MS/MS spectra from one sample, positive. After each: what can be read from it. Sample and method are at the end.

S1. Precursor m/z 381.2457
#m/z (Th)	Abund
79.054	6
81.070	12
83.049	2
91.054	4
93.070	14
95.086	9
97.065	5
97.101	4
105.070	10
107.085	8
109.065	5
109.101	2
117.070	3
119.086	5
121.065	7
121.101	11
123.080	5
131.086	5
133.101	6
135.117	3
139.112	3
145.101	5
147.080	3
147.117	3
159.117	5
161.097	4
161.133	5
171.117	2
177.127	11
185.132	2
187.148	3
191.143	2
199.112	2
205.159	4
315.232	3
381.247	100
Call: Small ions: 171.117 C13H15+, 161.133 C12H17+, 159.117 C12H15+, 147.117 C11H15+, 145.101 C11H13+, 139.112 C9H15O+, 135.117 C10H15+, 133.101 C10H13+, 131.086 C10H11+, 123.080 C8H11O+, 121.101 C9H13+, 121.065 C8H9O+, 119.086 C9H11+, 117.070 C9H9+, 109.101 C8H13+, 109.065 C7H9O+, 107.085 C8H11+, 105.070 C8H9+, 97.101 C7H13+, 97.065 C6H9O+, 95.086 C7H11+, 93.070 C7H9+, 91.054 C7H7+, 83.049 C5H7O+, 81.070 C6H9+, 79.054 C6H7+. Possible markers: 91.054 (benzyl or tropylium). No confident formula. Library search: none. RT = 8.5 min

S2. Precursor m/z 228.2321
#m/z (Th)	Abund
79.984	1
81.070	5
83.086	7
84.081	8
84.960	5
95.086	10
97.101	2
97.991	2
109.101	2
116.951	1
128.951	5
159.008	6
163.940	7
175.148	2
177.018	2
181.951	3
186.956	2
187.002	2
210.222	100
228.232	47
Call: Small ions: 84.081 C5H10N+, 83.086 C6H11+. No confident formula. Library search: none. RT = 8.5 min

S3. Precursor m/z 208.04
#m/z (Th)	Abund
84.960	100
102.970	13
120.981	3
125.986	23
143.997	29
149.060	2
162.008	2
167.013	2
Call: Probably not a sample metabolite as such: calcium adduct ion, CaC7H10N3O2+. Confidence 0.80. RT = 8.5 min

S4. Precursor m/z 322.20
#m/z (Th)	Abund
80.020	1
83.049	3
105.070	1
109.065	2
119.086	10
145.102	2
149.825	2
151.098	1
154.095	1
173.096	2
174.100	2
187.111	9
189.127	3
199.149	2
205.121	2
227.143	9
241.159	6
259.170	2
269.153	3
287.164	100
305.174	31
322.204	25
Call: Small ions: 119.086 C9H11+. No confident formula. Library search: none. RT = 8.5 min

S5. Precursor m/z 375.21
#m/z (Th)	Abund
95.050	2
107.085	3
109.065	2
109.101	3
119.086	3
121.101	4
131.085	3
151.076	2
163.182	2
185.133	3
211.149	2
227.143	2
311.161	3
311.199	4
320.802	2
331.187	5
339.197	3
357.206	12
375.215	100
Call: Small ions: 131.085 C10H11+, 121.101 C9H13+, 119.086 C9H11+, 109.101 C8H13+, 109.065 C7H9O+, 107.085 C8H11+, 95.050 C6H7O+. No confident formula. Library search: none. RT = 8.5 min

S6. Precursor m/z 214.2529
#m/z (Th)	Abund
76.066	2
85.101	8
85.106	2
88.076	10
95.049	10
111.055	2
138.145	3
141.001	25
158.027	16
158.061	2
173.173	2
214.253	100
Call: Small ions: 85.101 C6H13+. No confident formula. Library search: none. RT = 8.5 min

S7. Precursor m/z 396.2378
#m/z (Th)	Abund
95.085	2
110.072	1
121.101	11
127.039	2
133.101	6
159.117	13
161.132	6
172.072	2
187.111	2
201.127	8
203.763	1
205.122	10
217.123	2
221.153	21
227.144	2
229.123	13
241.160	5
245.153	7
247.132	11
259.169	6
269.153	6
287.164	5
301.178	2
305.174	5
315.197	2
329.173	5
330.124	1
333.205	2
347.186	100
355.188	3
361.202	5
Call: Small ions: 161.132 C12H17+, 159.117 C12H15+, 133.101 C10H13+, 121.101 C9H13+. No confident formula. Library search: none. RT = 8.6 min

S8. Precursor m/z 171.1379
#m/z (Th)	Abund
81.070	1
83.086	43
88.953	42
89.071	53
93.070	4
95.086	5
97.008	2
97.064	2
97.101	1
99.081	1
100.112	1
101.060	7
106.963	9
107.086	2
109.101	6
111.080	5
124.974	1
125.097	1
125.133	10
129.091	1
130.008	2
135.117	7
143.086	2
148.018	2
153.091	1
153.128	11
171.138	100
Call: Small ions: 153.128 C10H17O+, 125.133 C9H17+, 111.080 C7H11O+, 109.101 C8H13+, 101.060 C5H9O2+, 95.086 C7H11+, 83.086 C6H11+. No confident formula. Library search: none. RT = 8.7 min

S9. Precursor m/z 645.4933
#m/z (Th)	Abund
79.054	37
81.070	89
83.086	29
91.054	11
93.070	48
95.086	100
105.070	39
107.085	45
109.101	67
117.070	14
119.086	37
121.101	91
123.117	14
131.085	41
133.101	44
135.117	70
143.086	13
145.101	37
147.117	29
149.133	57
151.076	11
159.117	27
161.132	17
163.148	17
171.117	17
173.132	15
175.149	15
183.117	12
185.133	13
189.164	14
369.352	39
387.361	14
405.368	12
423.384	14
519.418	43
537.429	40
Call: Small ions: 173.132 C13H17+, 171.117 C13H15+, 163.148 C12H19+, 161.132 C12H17+, 159.117 C12H15+, 151.076 C9H11O2+, 149.133 C11H17+, 147.117 C11H15+, 145.101 C11H13+, 143.086 C11H11+, 135.117 C10H15+, 133.101 C10H13+, 131.085 C10H11+, 123.117 C9H15+, 121.101 C9H13+, 119.086 C9H11+, 117.070 C9H9+, 109.101 C8H13+, 107.085 C8H11+, 105.070 C8H9+, 95.086 C7H11+, 93.070 C7H9+, 91.054 C7H7+, 83.086 C6H11+, 81.070 C6H9+, 79.054 C6H7+. No confident formula. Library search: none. RT = 8.7 min

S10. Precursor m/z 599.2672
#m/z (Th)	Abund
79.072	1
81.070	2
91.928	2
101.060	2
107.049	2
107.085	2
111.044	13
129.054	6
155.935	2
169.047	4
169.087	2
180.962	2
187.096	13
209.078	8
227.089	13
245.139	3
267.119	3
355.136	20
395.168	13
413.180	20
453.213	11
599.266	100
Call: Small ions: 169.087 C9H13O3+, 111.044 C6H7O2+, 107.085 C8H11+, 107.049 C7H7O+, 101.060 C5H9O2+, 81.070 C6H9+. No confident formula. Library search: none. RT = 8.7 min

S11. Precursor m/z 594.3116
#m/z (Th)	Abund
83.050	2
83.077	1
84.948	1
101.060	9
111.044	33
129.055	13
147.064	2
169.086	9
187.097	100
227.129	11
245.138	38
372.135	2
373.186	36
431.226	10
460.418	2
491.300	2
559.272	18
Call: Small ions: 129.055 C6H9O3+, 111.044 C6H7O2+, 101.060 C5H9O2+. No confident formula. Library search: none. RT = 8.7 min

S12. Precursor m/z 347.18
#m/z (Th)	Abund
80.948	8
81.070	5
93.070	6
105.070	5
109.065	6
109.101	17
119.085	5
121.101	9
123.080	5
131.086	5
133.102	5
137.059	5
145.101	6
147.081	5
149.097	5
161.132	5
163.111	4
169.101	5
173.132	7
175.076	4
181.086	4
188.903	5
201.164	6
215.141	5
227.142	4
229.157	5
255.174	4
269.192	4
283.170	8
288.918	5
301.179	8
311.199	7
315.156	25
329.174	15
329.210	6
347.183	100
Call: Small ions: 173.132 C13H17+, 169.101 C13H13+, 161.132 C12H17+, 149.097 C10H13O+, 145.101 C11H13+, 133.102 C10H13+, 131.086 C10H11+, 121.101 C9H13+, 119.085 C9H11+, 109.101 C8H13+, 109.065 C7H9O+, 105.070 C8H9+, 93.070 C7H9+, 81.070 C6H9+. No confident formula. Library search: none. RT = 8.7 min

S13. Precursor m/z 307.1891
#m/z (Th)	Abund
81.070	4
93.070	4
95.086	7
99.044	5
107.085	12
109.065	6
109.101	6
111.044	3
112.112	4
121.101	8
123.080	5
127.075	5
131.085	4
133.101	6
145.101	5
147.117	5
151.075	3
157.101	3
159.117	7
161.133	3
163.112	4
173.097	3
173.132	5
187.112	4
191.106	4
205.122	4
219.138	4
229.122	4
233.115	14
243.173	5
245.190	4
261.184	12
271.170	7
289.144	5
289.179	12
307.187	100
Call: Small ions: 173.132 C13H17+, 163.112 C11H15O+, 159.117 C12H15+, 157.101 C12H13+, 147.117 C11H15+, 145.101 C11H13+, 133.101 C10H13+, 131.085 C10H11+, 127.075 C7H11O2+, 123.080 C8H11O+, 121.101 C9H13+, 112.112 C7H14N+, 111.044 C6H7O2+, 109.101 C8H13+, 109.065 C7H9O+, 107.085 C8H11+, 99.044 C5H7O2+, 95.086 C7H11+, 93.070 C7H9+, 81.070 C6H9+. No confident formula. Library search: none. RT = 8.8 min

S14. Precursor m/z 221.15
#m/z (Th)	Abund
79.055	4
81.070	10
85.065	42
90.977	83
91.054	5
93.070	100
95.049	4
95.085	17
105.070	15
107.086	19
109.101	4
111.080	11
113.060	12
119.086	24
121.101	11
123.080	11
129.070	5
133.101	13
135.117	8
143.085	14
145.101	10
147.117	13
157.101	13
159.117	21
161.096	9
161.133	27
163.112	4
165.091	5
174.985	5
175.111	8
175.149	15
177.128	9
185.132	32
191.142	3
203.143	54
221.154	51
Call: Small ions: 113.060 C6H9O2+, 111.080 C7H11O+, 95.085 C7H11+, 85.065 C5H9O+, 81.070 C6H9+. No confident formula. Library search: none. RT = 8.8 min

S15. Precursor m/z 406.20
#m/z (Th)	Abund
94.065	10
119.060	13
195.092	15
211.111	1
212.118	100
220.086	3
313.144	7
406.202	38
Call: Small ions: 119.060 C7H7N2+, 94.065 C6H8N+. No confident formula. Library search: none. RT = 8.8 min

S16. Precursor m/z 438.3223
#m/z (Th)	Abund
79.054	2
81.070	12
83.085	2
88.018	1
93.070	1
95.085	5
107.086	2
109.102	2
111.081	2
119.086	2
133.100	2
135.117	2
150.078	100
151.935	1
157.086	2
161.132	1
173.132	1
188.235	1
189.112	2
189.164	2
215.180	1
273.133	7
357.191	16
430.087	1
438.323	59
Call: Small ions: 150.078 C6H8N5+, 81.070 C6H9+. No confident formula. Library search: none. RT = 8.8 min

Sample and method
Source given for the study: environmental samples
Acquired on: Q Exactive
Run details: setting: coral reef; extract: PPL solid phase extraction; material: coral reef seawater dissolved organic matter
Data set: Coral Reef DOM - HRAMP
